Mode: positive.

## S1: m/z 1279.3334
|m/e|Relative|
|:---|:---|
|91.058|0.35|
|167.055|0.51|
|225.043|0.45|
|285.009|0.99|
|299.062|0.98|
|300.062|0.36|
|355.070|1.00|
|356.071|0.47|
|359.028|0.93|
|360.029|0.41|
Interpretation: Reads as siloxane background ion. RT 11.6 min.

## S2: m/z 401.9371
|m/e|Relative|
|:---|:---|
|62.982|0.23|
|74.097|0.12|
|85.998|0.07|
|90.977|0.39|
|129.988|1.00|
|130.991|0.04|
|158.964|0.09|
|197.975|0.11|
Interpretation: Reads as inorganic or metal-containing ion. RT 11.6 min.

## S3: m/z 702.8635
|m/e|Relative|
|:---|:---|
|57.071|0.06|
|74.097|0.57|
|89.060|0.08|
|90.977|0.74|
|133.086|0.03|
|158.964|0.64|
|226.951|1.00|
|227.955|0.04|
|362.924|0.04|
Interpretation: Fragments with one fitting formula: 89.060 C4H9O2+, 74.097 C4H12N+. No confident formula. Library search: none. RT 11.6 min.

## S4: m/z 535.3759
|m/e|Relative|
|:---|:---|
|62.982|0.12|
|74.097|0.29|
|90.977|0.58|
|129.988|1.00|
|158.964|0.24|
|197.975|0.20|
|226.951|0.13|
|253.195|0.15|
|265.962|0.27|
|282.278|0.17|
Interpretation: Ion formula probably C33H52NaO4+. Another ion of the same compound would help confirm this. Some main peaks are unassigned, so the spectrum may be mixed. RT 11.6 min.

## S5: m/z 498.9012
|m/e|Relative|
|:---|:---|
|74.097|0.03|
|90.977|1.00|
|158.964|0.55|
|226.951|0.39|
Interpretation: Reads as salt cluster ion (C7H3O10F6Na6+). RT 11.7 min.

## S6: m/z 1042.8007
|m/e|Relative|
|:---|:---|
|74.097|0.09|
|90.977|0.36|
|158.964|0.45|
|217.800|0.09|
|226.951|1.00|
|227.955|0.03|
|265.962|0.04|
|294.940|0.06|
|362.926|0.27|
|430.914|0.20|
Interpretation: Reads as salt cluster ion (C15H11O26F6Na14+). RT 11.7 min.

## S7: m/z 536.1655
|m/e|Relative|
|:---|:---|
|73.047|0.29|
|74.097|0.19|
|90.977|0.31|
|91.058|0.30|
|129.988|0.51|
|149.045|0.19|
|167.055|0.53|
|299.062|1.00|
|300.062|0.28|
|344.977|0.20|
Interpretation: Reads as siloxane background ion. A better scan would help confirm this. RT 11.7 min.

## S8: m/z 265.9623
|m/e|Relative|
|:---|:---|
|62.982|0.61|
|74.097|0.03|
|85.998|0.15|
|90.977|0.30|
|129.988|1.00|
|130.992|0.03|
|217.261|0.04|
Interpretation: Reads as inorganic or metal-containing ion. RT 11.8 min.

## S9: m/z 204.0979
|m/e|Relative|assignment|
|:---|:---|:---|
|72.045|0.38|C3H6NO+|
|73.029|0.75|C3H5O2+|
|88.022|0.07||
|90.056|0.41|C3H8NO2+|
|116.053|0.16||
|123.081|0.06||
|132.076|0.24|C4H10N3O2+ loss of C3H4O2|
|158.094|0.05||
|165.800|0.05||
|204.098|1.00|C7H14N3O4+ (precursor)|
Interpretation: Ion formula probably C7H14N3O4+. RT 11.8 min.

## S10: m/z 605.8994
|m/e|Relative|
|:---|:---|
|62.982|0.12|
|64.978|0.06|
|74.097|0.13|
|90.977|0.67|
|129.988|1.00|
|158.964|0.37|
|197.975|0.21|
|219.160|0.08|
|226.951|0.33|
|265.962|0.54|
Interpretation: Reads as inorganic or metal-containing ion. RT 11.8 min.

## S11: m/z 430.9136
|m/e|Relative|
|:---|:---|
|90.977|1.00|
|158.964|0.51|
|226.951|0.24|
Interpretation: Reads as salt cluster ion (C6H6O12Na7+). RT 11.8 min.

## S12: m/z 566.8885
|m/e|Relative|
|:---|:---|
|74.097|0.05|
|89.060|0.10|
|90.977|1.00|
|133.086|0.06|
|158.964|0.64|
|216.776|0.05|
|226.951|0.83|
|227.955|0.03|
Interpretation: Reads as inorganic or metal-containing ion. RT 11.8 min.

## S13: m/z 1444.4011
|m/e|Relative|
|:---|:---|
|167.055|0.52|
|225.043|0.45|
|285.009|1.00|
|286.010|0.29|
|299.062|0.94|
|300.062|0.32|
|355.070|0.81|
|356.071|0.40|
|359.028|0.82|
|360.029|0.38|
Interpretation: Reads as siloxane background ion. RT 11.8 min.

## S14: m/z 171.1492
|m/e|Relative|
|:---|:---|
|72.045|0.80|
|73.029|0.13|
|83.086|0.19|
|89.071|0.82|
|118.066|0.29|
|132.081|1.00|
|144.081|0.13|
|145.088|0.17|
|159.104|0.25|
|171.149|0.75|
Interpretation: Likely formula C9H18N2O ([M+H]+, ion C9H19N2O+). RT 11.9 min.

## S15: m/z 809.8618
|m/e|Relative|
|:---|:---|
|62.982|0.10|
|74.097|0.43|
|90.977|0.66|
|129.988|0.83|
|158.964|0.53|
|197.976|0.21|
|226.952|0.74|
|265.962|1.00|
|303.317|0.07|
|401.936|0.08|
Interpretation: Fragments with one fitting formula: 74.097 C4H12N+. No confident formula. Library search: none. RT 11.9 min.

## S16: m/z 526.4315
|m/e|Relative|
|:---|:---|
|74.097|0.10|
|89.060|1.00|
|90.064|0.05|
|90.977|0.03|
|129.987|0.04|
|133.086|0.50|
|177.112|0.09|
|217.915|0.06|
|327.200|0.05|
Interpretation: Ion formula probably C27H60NO8+. RT 11.9 min.
Possible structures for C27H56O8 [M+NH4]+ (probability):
0.24 CCCCCCCCCCCCCOCCOCCOCCOCCOCCOCCOCCO
0.03 CC(C)CCCCCCCCCCOCCOCCOCCOCCOCCOCCOCCO
0.03 CCCCCCCCCCCC(C)OCCOCCOCCOCCOCCOCCOCCO (in silico)
0.70 something else

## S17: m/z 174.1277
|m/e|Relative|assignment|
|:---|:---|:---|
|73.029|0.06||
|118.065|0.07|C8H8N+ loss of C4H8|
|132.081|0.23|C9H10N+ loss of C3H6|
|133.084|0.03||
|144.081|0.03|C10H10N+ loss of C2H6|
|145.088|0.05|C10H11N+•|
|148.097|0.03||
|158.096|0.03|C11H12N+ loss of CH4|
|159.104|0.08|C11H13N+•|
|174.128|1.00|C12H16N+ (precursor)|
Interpretation: Likely 2,2,4-Trimethyl-1,2-dihydroquinoline, CC1=CC(C)(C)Nc2ccccc21 (C12H15N, [M+H]+). Class: Quinolines and derivatives. RT 11.9 min.
Possible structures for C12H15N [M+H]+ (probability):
0.73 2,2,4-Trimethyl-1,2-dihydroquinoline, CC1=CC(C)(C)Nc2ccccc21
0.27 something else

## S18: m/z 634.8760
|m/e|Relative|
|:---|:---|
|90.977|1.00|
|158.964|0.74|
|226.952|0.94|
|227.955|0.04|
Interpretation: Reads as inorganic or metal-containing ion. RT 11.9 min.

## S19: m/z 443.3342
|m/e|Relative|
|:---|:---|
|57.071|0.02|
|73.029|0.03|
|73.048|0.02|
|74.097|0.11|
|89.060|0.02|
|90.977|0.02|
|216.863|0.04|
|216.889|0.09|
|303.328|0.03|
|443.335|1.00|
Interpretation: The ion is C23H48NaO6+. Another ion of the same compound would help confirm this. RT 11.9 min.

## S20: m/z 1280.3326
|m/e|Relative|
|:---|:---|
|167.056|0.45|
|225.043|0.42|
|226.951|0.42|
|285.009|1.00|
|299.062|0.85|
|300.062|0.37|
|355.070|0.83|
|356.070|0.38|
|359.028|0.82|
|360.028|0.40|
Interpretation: Reads as siloxane background ion. RT 12.0 min.

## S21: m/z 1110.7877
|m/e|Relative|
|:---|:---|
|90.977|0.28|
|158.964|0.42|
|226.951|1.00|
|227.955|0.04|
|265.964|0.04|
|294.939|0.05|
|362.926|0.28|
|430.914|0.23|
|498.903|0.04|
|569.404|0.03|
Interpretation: Reads as salt cluster ion (C16H12O28F6Na15+). RT 12.0 min.

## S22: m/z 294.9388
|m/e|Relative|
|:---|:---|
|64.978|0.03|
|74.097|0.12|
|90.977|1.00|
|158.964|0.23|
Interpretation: Reads as inorganic or metal-containing ion. RT 12.0 min.

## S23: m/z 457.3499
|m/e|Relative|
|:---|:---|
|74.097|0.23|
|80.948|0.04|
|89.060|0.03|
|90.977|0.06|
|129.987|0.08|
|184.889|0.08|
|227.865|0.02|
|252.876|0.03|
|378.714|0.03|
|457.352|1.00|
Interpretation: Ion formula probably C24H50NaO6+. Another ion of the same compound would help confirm this. RT 12.0 min.

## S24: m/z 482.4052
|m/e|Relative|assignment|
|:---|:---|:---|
|57.071|0.03||
|64.978|0.03||
|74.097|0.12||
|89.060|1.00||
|90.063|0.04||
|133.086|0.47||
|177.113|0.09||
|217.026|0.15||
|283.175|0.12|C12H27O7+|
Interpretation: Likely formula C25H52O7 ([M+NH4]+, ion C25H56NO7+). RT 12.1 min.
Possible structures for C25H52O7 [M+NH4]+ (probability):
0.28 CCCCCCCCCCCCCOCCOCCOCCOCCOCCOCCO
0.06 CCCCCCCCCCCC(C)OCCOCCOCCOCCOCCOCCO (in silico)
0.66 something else

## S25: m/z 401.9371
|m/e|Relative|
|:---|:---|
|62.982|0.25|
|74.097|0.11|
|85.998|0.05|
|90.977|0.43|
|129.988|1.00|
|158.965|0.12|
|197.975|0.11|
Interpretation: Reads as inorganic or metal-containing ion. RT 12.1 min.

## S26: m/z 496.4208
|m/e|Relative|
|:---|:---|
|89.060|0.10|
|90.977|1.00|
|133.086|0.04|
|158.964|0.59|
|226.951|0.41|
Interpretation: Ion formula probably C26H58NO7+. Some main peaks are unassigned, so the spectrum may be mixed. RT 12.1 min.

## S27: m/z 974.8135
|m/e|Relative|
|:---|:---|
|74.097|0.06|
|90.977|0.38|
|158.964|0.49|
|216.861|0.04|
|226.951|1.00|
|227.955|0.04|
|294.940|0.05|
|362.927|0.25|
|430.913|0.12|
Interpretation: Reads as salt cluster ion (C14H10O24F6Na13+). RT 12.2 min.

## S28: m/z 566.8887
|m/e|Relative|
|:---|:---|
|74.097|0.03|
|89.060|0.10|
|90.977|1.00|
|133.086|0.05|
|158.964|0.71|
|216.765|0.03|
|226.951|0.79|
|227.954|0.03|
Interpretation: Reads as inorganic or metal-containing ion. RT 12.2 min.

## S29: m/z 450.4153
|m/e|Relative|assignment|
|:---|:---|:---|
|57.071|0.11|C4H9+|
|64.978|0.03||
|73.029|0.03||
|74.097|1.00||
|75.100|0.04||
|89.060|0.36||
|133.086|0.21||
|239.148|0.06||
Interpretation: Ion formula probably C25H56NO5+. RT 12.3 min.

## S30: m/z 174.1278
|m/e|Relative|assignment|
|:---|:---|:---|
|73.029|0.04||
|102.092|0.03||
|106.065|0.03|C7H8N+ loss of C5H8|
|118.065|0.08|C8H8N+ loss of C4H8|
|132.081|0.24|C9H10N+ loss of C3H6|
|133.084|0.03||
|145.089|0.06|C10H11N+•|
|148.097|0.03||
|159.104|0.07|C11H13N+•|
|174.128|1.00|C12H16N+ (precursor)|
Interpretation: Likely 2,2,4-Trimethyl-1,2-dihydroquinoline, CC1=CC(C)(C)Nc2ccccc21 (C12H15N, [M+H]+). RT 12.3 min.
Possible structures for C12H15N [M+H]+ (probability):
0.83 2,2,4-Trimethyl-1,2-dihydroquinoline, CC1=CC(C)(C)Nc2ccccc21
0.17 something else

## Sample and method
Source given for the study: environmental samples
MS platform: Q Exactive HF
Preparation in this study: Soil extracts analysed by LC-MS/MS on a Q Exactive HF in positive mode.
Setting: forest
Method: positive mode LC-MS/MS, Q Exactive HF
Material: forest soil
Title: Tuebingen Forest Soil Meta-Metabolome
Repository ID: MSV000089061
